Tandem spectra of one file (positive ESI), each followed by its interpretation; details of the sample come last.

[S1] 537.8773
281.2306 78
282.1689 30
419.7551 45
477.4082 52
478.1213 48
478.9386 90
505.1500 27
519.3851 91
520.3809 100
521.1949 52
Likely inorganic or metal-containing ion. A better scan would help confirm this. RT = 80.5 min

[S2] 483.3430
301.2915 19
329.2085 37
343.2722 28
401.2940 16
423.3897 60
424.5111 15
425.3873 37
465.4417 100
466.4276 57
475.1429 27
The ion is C29H48NaO4+. A better scan would help confirm this. RT = 79.5 min

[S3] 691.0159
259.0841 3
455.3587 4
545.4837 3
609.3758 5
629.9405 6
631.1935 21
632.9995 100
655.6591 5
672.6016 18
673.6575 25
Likely inorganic or metal-containing ion. A better scan would help confirm this. RT = 79.4 min

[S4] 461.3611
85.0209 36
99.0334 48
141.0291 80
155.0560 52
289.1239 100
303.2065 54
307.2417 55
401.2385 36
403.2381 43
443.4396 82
Ion formula probably C29H49O4+. A better scan would help confirm this. Much of the strong signal is not assigned to this ion. RT = 79.4 min

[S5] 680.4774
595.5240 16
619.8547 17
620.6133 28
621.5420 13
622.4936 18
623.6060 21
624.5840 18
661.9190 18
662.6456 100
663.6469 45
Ion formula probably C42H67NO4P+. Another ion of the same compound would help confirm this. Much of the strong signal is not assigned to this ion. RT = 80.6 min

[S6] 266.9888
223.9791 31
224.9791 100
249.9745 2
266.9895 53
Likely inorganic or metal-containing ion. RT = 80.5 min

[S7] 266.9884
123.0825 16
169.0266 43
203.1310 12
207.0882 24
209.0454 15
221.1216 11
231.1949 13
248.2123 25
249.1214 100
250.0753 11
Likely inorganic or metal-containing ion. A better scan would help confirm this. RT = 79.3 min

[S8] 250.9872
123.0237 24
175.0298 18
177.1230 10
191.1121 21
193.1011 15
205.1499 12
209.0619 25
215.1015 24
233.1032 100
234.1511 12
Likely inorganic or metal-containing ion. A better scan would help confirm this. RT = 79.9 min

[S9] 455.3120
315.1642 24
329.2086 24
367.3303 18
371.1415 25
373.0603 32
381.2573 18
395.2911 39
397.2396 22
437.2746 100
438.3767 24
Ion formula probably C27H44NaO4+. RT = 80.0 min

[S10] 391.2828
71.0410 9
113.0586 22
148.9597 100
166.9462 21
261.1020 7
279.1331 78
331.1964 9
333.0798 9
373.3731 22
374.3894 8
Ion formula probably C24H39O4+. A better scan would help confirm this. Much of the strong signal is not assigned to this ion. RT = 80.0 min

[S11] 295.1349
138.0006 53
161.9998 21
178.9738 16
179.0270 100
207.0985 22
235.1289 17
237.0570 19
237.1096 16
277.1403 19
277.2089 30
No formula scored well. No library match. RT = 80.1 min

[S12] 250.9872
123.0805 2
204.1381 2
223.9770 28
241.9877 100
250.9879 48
Likely inorganic or metal-containing ion. RT = 78.7 min

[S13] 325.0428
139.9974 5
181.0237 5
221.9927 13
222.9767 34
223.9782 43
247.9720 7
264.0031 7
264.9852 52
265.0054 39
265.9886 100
Reads as calcium adduct ion (CaC16H15NO2S+). RT = 79.2 min

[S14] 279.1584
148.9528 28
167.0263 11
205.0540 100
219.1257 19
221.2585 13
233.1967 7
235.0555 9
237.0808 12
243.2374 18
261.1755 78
The ion is C16H23O4+. A better scan would help confirm this. Much of the strong signal is not assigned to this ion. RT = 80.6 min

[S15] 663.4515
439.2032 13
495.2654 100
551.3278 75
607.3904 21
Tentatively Tris(2,4-di-tert-butylphenyl)phosphate, CC(C)(C)c1ccc(OP(=O)(Oc2ccc(C(C)(C)C)cc2C(C)(C)C)Oc2ccc(C(C)(C)C)cc2C(C)(C)C)c(C(C)(C)C)c1 (C42H63O4P, [M+H]+). RT = 79.8 min.
Candidates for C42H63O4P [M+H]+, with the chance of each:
Tris(2,4-di-tert-butylphenyl)phosphate, CC(C)(C)c1ccc(OP(=O)(Oc2ccc(C(C)(C)C)cc2C(C)(C)C)Oc2ccc(C(C)(C)C)cc2C(C)(C)C)c(C(C)(C)C)c1 0.54
tris(3,5-ditert-butylphenyl) phosphate, CC(C)(C)c1cc(OP(=O)(Oc2cc(C(C)(C)C)cc(C(C)(C)C)c2)Oc2cc(C(C)(C)C)cc(C(C)(C)C)c2)cc(C(C)(C)C)c1 0.04
other 0.42
Peak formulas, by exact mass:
439.2032: C26H32O4P+
495.2654: C30H40O4P+ (loss of C12H24)
551.3278: C34H48O4P+ (loss of C8H16)
607.3904: C38H56O4P+ (loss of C4H8)

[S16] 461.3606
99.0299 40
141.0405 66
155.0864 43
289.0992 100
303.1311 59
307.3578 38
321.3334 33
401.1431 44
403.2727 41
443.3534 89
Ion formula probably C29H49O4+. Much of the strong signal is not assigned to this ion. RT = 80.5 min

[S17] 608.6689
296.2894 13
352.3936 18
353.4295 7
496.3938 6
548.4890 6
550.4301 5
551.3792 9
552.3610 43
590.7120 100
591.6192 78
The ion is C41H86NO+. A better scan would help confirm this. RT = 79.9 min

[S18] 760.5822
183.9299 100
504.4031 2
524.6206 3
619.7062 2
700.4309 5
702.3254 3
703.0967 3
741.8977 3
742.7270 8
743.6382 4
Ion formula probably C42H83NO8P+. Much of the strong signal is not assigned to this ion. RT = 79.0 min

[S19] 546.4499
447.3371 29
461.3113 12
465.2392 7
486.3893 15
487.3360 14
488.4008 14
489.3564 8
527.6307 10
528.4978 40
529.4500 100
Ion formula probably C34H60NO4+. RT = 79.0 min

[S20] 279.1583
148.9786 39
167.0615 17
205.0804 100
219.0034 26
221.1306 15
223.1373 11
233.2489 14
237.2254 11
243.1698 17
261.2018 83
The ion is C16H23O4+. A better scan would help confirm this. Much of the strong signal is not assigned to this ion. RT = 79.2 min

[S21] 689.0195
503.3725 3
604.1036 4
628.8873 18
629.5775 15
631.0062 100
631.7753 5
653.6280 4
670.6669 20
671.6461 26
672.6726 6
Likely inorganic or metal-containing ion. A better scan would help confirm this. RT = 79.7 min

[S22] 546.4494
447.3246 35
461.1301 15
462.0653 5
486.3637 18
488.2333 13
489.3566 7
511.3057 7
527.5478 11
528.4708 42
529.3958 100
Ion formula probably C34H60NO4+. A better scan would help confirm this. Much of the strong signal is not assigned to this ion. RT = 80.1 min

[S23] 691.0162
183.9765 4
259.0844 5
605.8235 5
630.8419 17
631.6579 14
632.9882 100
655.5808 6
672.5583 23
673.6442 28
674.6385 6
Likely inorganic or metal-containing ion. A better scan would help confirm this. RT = 80.6 min

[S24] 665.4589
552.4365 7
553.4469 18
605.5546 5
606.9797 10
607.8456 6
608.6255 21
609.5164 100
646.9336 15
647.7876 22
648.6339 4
Ion formula probably C42H64O4P+. The selected precursor is its M+2 isotope peak. RT = 80.4 min

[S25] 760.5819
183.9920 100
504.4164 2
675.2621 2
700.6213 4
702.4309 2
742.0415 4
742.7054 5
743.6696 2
The ion is C42H83NO8P+. Class: Glycerophospholipids. A better scan would help confirm this. RT = 80.1 min.
Peak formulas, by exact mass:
183.9920: C7H5O4P+•

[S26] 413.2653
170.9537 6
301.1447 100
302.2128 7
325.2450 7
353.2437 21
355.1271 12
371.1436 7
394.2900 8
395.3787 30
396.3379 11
Ion formula probably C24H38NaO4+. Much of the strong signal is not assigned to this ion. RT = 79.1 min

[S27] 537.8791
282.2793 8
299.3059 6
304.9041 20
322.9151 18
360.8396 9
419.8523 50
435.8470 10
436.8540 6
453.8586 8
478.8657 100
Likely inorganic or metal-containing ion. RT = 79.4 min

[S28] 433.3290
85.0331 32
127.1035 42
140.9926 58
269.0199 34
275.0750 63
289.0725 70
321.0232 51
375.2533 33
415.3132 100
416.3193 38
Ion formula probably C27H45O4+. A better scan would help confirm this. Much of the strong signal is not assigned to this ion. RT = 80.3 min

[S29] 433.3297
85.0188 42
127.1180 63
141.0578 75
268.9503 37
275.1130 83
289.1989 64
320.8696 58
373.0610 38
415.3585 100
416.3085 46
Ion formula probably C27H45O4+. A better scan would help confirm this. Much of the strong signal is not assigned to this ion. RT = 79.2 min

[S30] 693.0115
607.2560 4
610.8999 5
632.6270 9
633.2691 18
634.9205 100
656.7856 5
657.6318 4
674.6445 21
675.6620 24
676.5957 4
Likely inorganic or metal-containing ion. A better scan would help confirm this. RT = 79.6 min

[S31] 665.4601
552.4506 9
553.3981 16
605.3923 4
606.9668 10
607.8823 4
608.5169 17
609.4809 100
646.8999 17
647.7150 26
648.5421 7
Ion formula probably C42H64O4P+. The selected precursor is its M+2 isotope peak. RT = 79.1 min

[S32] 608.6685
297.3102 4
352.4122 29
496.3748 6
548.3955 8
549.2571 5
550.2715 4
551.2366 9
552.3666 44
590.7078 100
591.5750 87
Ion formula probably C41H86NO+. A better scan would help confirm this. RT = 78.7 min

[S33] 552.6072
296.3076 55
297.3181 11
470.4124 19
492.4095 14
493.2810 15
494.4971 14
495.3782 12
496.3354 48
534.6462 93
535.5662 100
Ion formula probably C37H78NO+. RT = 79.0 min

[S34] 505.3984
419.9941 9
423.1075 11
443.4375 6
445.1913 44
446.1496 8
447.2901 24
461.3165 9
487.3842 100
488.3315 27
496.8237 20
Ion formula probably C30H53N2O4+. A better scan would help confirm this. RT = 79.3 min

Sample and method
Sample origin: Homo sapiens
Mass spectrometer: LTQ Orbitrap Velos
Preparation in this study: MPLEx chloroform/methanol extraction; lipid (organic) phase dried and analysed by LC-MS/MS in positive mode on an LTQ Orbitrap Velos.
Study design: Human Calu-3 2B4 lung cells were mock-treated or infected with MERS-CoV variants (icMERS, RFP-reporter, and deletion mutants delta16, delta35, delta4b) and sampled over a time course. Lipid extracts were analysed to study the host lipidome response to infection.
Treatment: icMERS-CoV infection
Time: 0 hours
Material: Calu-3 2B4 cells
Method: lipidomics, positive mode
Study: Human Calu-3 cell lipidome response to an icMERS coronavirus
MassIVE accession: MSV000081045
